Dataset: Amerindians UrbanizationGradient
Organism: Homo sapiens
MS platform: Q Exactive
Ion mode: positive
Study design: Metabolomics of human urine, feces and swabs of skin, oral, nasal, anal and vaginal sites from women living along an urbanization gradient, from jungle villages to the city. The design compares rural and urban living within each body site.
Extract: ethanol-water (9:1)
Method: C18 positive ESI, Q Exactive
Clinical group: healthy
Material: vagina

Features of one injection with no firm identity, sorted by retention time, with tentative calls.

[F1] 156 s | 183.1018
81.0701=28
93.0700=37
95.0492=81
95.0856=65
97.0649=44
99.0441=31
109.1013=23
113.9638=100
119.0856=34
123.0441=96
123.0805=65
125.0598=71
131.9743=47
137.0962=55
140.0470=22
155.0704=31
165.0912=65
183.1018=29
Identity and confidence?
Likely formula C10H14O3 ([M+H]+, ion C10H15O3+). Estimated probability 0.79.
Peak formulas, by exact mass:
  183.1018 C10H15O3+ (precursor)
  165.0912 C10H13O2+ (H2O lost)
  155.0704 C8H11O3+ (C2H4 lost)
  140.0470 C7H8O3+•
  137.0962 C9H13O+ (CH2O2 lost)
  125.0598 C7H9O2+ (C3H6O lost)
  123.0441 C7H7O2+ (C3H8O lost)
  119.0856 C9H11+ (CH2O2 + H2O lost)
  109.1013 C8H13+ (C2H2O3 lost)
  99.0441 C5H7O2+ (C5H8O lost)
  97.0649 C6H9O+ (C4H6O2 lost)
  95.0856 C7H11+ (C3H4O3 lost)
  95.0492 C6H7O+ (C4H8O2 lost)
  93.0700 C7H9+ (C3H6O3 lost)
  81.0701 C6H9+

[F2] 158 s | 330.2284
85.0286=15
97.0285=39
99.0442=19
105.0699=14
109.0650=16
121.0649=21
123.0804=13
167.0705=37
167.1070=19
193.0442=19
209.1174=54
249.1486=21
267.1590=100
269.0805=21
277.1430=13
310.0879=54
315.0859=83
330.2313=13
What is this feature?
Likely formula C17H28O5 ([M+NH4]+, ion C17H32NO5+). Estimated probability 0.74.
Structure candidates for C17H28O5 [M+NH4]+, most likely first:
  Arteether, CCOC1OC2OC3(C)CCC4C(C)CCC(C1C)C24OO3 0.30
  C=CCC1(C)OC2COC(C)(C)OC2C2OC(OCC)CC21 0.09
  C=CCOC(=O)C1=CC(C(C)C)C(CCCO)C(OCC)O1 0.03
  something else 0.58
Peak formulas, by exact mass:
  330.2313 C17H32NO5+ (precursor)
  267.1590 C15H23O4+ (C2H9NO lost)
  249.1486 C15H21O3+ (C2H11NO2 lost)
  167.1070 C10H15O2+
  167.0705 C9H11O3+
  121.0649 C8H9O+
  109.0650 C7H9O+
  105.0699 C8H9+
  99.0442 C5H7O2+
  97.0285 C5H5O2+
  85.0286 C4H5O2+

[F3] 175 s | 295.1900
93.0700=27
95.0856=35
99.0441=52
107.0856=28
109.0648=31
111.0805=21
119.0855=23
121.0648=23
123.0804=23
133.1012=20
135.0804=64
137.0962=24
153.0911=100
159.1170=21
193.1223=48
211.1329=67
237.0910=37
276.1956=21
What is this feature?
Likely formula C17H26O4 ([M+H]+, ion C17H27O4+). Estimated probability 0.83.
Peak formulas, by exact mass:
  211.1329 C12H19O3+ (C5H8O lost)
  193.1223 C12H17O2+
  159.1170 C12H15+
  153.0911 C9H13O2+
  137.0962 C9H13O+
  135.0804 C9H11O+
  121.0648 C8H9O+
  119.0855 C9H11+
  111.0805 C7H11O+
  109.0648 C7H9O+
  107.0856 C8H11+
  99.0441 C5H7O2+
  95.0856 C7H11+
  93.0700 C7H9+

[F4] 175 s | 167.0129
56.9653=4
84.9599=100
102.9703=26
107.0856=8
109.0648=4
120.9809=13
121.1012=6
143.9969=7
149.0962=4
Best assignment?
Likely inorganic or metal-containing ion. Estimated probability 0.80.

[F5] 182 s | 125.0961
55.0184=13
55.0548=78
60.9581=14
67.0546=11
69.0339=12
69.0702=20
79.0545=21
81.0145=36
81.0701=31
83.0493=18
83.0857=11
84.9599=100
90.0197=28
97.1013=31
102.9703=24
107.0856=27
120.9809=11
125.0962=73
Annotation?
Ion formula C8H13O+; adduct and structure open. Estimated probability 1.00.
Peak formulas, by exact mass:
  107.0856 C8H11+ (H2O lost)
  97.1013 C7H13+ (CO lost)
  83.0857 C6H11+ (C2H2O lost)
  83.0493 C5H7O+ (C3H6 lost)
  81.0701 C6H9+ (C2H4O lost)
  79.0545 C6H7+ (C2H6O lost)
  69.0702 C5H9+ (C3H4O lost)
  69.0339 C4H5O+ (C4H8 lost)
  67.0546 C5H7+ (C3H6O lost)
  55.0548 C4H7+ (C4H6O lost)
  55.0184 C3H3O+ (C5H10 lost)

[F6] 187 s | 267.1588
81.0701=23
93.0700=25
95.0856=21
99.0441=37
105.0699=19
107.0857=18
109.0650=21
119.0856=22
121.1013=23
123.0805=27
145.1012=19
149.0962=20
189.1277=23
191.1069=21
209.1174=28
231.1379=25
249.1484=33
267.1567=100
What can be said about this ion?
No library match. No formula scored well. Losses from the precursor: H2O to 249.1484, 2 H2O to 231.1379. Small ions: 145.1012 C11H13+, 119.0856 C9H11+, 109.0650 C7H9O+, 107.0857 C8H11+, 105.0699 C8H9+, 95.0856 C7H11+, 93.0700 C7H9+, 81.0701 C6H9+.

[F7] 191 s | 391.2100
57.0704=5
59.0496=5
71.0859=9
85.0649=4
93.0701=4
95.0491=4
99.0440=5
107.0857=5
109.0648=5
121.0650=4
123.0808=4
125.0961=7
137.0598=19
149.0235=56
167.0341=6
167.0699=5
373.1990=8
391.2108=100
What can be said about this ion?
Best ion formula, uncertain: C20H32NaO6+. Estimated probability 0.56.
Peak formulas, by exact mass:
  391.2108 C20H32NaO6+ (precursor)
  373.1990 C20H30NaO5+ (H2O lost)
  167.0699 C9H11O3+
  167.0341 C8H7O4+
  149.0235 C8H5O3+
  137.0598 C8H9O2+
  121.0650 C8H9O+
  109.0648 C7H9O+
  107.0857 C8H11+
  99.0440 C5H7O2+
  95.0491 C6H7O+
  93.0701 C7H9+
  85.0649 C5H9O+
  71.0859 C5H11+
  59.0496 C3H7O+
  57.0704 C4H9+

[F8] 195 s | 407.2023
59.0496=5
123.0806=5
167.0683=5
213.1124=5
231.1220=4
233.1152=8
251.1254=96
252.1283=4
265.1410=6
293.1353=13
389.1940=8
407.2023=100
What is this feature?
Best ion formula, uncertain: C20H32NaO7+. A better scan would help confirm this. Estimated probability 0.63.
Peak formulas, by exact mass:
  407.2023 C20H32NaO7+ (precursor)
  389.1940 C20H30NaO6+ (H2O lost)
  293.1353 C14H22NaO5+
  265.1410 C13H22NaO4+
  251.1254 C12H20NaO4+
  233.1152 C12H18NaO3+
  231.1220 C11H19O5+
  213.1124 C11H17O4+
  167.0683 C7H12NaO3+
  59.0496 C3H7O+

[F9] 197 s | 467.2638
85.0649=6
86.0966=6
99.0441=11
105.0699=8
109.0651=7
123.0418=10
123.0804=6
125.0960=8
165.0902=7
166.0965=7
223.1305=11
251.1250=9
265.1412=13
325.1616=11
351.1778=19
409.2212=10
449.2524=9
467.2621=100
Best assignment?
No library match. No formula scored well. Losses from the precursor: H2O to 449.2524. Small ions: 109.0651 C7H9O+, 105.0699 C8H9+, 86.0966 C5H12N+. Commonly read as 86.0966 (leucine or isoleucine immonium), though other structures fit.

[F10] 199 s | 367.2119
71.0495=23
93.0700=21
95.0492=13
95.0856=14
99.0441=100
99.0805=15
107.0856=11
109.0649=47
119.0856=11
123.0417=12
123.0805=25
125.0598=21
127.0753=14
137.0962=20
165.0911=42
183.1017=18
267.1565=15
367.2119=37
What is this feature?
Ion formula C20H31O6+; adduct and structure open. A better scan would help confirm this. Estimated probability 0.94.
Peak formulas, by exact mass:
  367.2119 C20H31O6+ (precursor)
  183.1017 C10H15O3+
  165.0911 C10H13O2+
  137.0962 C9H13O+
  127.0753 C7H11O2+
  125.0598 C7H9O2+
  119.0856 C9H11+
  109.0649 C7H9O+
  107.0856 C8H11+
  99.0805 C6H11O+
  99.0441 C5H7O2+
  95.0856 C7H11+
  95.0492 C6H7O+
  93.0700 C7H9+
  71.0495 C4H7O+

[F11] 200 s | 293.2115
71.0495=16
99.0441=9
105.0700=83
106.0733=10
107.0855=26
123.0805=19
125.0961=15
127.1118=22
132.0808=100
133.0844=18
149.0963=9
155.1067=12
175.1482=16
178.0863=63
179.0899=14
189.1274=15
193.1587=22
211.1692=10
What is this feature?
Likely formula C18H28O3 ([M+H]+, ion C18H29O3+). Estimated probability 0.78.
Peak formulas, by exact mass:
  211.1692 C13H23O2+ (C5H6O lost)
  193.1587 C13H21O+
  189.1274 C13H17O+
  175.1482 C13H19+
  155.1067 C9H15O2+
  149.0963 C10H13O+
  127.1118 C8H15O+
  107.0855 C8H11+
  105.0700 C8H9+
  99.0441 C5H7O2+
  71.0495 C4H7O+

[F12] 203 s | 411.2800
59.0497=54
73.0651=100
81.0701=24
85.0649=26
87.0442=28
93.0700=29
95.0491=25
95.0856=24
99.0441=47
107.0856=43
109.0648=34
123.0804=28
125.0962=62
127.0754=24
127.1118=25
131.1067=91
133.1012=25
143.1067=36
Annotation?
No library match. No formula scored well. Small ions: 107.0856 C8H11+, 95.0856 C7H11+, 93.0700 C7H9+, 87.0442 C4H7O2+, 81.0701 C6H9+, 73.0651 C4H9O+, 59.0497 C3H7O+.

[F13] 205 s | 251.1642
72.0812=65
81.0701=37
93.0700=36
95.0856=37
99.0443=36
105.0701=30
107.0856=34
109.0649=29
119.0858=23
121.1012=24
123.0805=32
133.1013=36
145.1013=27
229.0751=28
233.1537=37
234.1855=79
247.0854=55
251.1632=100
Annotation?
Likely formula C15H22O3 ([M+H]+, ion C15H23O3+). Estimated probability 0.84.
Peak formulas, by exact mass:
  251.1632 C15H23O3+ (precursor)
  233.1537 C15H21O2+ (H2O lost)
  145.1013 C11H13+
  119.0858 C9H11+
  109.0649 C7H9O+
  107.0856 C8H11+
  105.0701 C8H9+
  99.0443 C5H7O2+
  95.0856 C7H11+
  93.0700 C7H9+
  81.0701 C6H9+

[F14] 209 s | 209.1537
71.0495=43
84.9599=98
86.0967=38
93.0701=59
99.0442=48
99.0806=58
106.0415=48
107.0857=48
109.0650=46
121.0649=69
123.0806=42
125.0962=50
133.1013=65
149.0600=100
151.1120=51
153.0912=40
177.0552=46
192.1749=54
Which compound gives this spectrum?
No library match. No formula scored well. Losses from the precursor: C4H8 to 153.0912. Small ions: 151.1120 C10H15O+, 109.0650 C7H9O+, 107.0857 C8H11+, 93.0701 C7H9+, 86.0967 C5H12N+, 71.0495 C4H7O+. Commonly read as 86.0967 (leucine or isoleucine immonium), though other structures fit.

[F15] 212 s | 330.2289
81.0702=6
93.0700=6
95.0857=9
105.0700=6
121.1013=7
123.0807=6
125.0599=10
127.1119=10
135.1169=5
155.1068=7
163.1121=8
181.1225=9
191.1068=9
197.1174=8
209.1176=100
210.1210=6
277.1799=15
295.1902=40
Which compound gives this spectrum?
Likely formula C17H28O5 ([M+NH4]+, ion C17H32NO5+). Much of the strong signal is not assigned to this ion.

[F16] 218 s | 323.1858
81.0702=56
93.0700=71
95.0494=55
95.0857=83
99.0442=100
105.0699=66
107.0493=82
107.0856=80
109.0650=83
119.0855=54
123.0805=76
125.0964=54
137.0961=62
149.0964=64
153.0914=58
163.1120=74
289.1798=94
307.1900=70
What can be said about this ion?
Ion formula C18H27O5+; adduct and structure open. A better scan would help confirm this. Estimated probability 0.96.
Peak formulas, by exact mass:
  163.1120 C11H15O+
  153.0914 C9H13O2+
  149.0964 C10H13O+
  137.0961 C9H13O+
  119.0855 C9H11+
  109.0650 C7H9O+
  107.0856 C8H11+
  107.0493 C7H7O+
  105.0699 C8H9+
  99.0442 C5H7O2+
  95.0857 C7H11+
  95.0494 C6H7O+
  93.0700 C7H9+
  81.0702 C6H9+

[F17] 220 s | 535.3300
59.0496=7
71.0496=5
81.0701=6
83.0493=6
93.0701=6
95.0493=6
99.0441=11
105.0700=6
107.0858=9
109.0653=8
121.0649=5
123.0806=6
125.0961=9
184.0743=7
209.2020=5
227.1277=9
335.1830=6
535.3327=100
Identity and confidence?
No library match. No formula scored well. Small ions: 109.0653 C7H9O+, 107.0858 C8H11+, 105.0700 C8H9+, 95.0493 C6H7O+, 93.0701 C7H9+, 83.0493 C5H7O+, 81.0701 C6H9+, 71.0496 C4H7O+, 59.0496 C3H7O+.

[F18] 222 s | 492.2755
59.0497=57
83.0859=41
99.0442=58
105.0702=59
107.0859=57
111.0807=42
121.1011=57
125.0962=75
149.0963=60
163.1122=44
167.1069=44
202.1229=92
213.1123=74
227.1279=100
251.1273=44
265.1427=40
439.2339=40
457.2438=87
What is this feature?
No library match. No formula scored well. Small ions: 163.1122 C11H15O+, 111.0807 C7H11O+, 107.0859 C8H11+, 105.0702 C8H9+, 83.0859 C6H11+, 59.0497 C3H7O+.

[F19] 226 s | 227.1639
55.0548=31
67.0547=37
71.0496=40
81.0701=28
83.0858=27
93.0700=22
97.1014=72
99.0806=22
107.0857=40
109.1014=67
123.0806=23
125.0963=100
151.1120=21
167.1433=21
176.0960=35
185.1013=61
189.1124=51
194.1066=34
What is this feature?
Likely formula C13H22O3 ([M+H]+, ion C13H23O3+). Estimated probability 0.80.
Peak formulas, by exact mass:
  167.1433 C11H19O+ (C2H4O2 lost)
  151.1120 C10H15O+ (C3H8O2 lost)
  109.1014 C8H13+
  107.0857 C8H11+
  99.0806 C6H11O+
  97.1014 C7H13+
  93.0700 C7H9+
  83.0858 C6H11+
  81.0701 C6H9+
  71.0496 C4H7O+
  67.0547 C5H7+
  55.0548 C4H7+

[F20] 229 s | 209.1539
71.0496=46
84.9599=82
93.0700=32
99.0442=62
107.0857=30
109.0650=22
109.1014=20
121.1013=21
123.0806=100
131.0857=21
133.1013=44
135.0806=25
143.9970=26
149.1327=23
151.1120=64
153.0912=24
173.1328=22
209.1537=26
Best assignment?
Likely formula C13H20O2 ([M+H]+, ion C13H21O2+). Estimated probability 0.84.
Peak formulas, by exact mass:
  209.1537 C13H21O2+ (precursor)
  173.1328 C13H17+ (2 H2O lost)
  153.0912 C9H13O2+ (C4H8 lost)
  151.1120 C10H15O+ (C3H6O lost)
  149.1327 C11H17+ (C2H4O2 lost)
  135.0806 C9H11O+ (C4H10O lost)
  131.0857 C10H11+ (C3H10O2 lost)
  109.1014 C8H13+
  109.0650 C7H9O+
  107.0857 C8H11+
  99.0442 C5H7O2+
  93.0700 C7H9+
  71.0496 C4H7O+

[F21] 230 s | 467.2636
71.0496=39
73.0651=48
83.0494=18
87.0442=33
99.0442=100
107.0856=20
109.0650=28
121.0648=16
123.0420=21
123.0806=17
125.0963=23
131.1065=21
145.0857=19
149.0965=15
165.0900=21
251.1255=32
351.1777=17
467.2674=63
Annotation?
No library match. No formula scored well. Small ions: 149.0965 C10H13O+, 109.0650 C7H9O+, 107.0856 C8H11+, 87.0442 C4H7O2+, 83.0494 C5H7O+, 73.0651 C4H9O+, 71.0496 C4H7O+.

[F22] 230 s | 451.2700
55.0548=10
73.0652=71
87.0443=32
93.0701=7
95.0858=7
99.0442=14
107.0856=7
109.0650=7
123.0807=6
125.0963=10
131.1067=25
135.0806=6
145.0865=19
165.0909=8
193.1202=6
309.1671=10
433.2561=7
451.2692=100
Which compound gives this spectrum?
Best ion formula, uncertain: C21H40NO9+. The selected precursor is its M+1 isotope peak. Estimated probability 0.51.

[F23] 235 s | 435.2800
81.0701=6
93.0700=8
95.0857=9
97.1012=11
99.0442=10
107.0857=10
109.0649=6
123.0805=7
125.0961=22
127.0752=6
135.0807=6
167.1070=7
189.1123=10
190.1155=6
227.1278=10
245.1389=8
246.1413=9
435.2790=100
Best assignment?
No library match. Candidate ion formulas, none certain: C19H39N4O7+ (score 0.15, explains 90%). Small ions: 135.0807 C9H11O+, 107.0857 C8H11+, 97.1012 C7H13+, 95.0857 C7H11+, 93.0700 C7H9+, 81.0701 C6H9+.

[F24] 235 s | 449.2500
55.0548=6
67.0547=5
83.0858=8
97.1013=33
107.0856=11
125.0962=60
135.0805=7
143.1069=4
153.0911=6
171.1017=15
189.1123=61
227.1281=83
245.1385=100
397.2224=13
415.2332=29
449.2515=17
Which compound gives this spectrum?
Best ion formula, uncertain: C23H38NaO7+. A better scan would help confirm this. Estimated probability 0.57.
Peak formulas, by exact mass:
  449.2515 C23H38NaO7+ (precursor)
  397.2224 C21H33O7+ (C2H5Na lost)
  245.1385 C12H21O5+
  227.1281 C12H19O4+
  189.1123 C9H17O4+
  171.1017 C9H15O3+
  153.0911 C9H13O2+
  143.1069 C8H15O2+
  135.0805 C9H11O+
  107.0856 C8H11+
  97.1013 C7H13+
  83.0858 C6H11+
  67.0547 C5H7+
  55.0548 C4H7+

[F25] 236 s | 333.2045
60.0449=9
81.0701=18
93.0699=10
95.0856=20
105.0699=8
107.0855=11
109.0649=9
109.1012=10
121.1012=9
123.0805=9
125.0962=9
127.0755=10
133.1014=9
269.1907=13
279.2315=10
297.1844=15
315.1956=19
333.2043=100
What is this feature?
Best ion formula, uncertain: C20H29O4+. Estimated probability 0.59.
Peak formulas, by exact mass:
  333.2043 C20H29O4+ (precursor)
  315.1956 C20H27O3+ (H2O lost)
  297.1844 C20H25O2+ (2 H2O lost)
  269.1907 C19H25O+ (CH2O2 + H2O lost)
  127.0755 C7H11O2+
  109.1012 C8H13+
  109.0649 C7H9O+
  107.0855 C8H11+
  105.0699 C8H9+
  95.0856 C7H11+
  93.0699 C7H9+
  81.0701 C6H9+
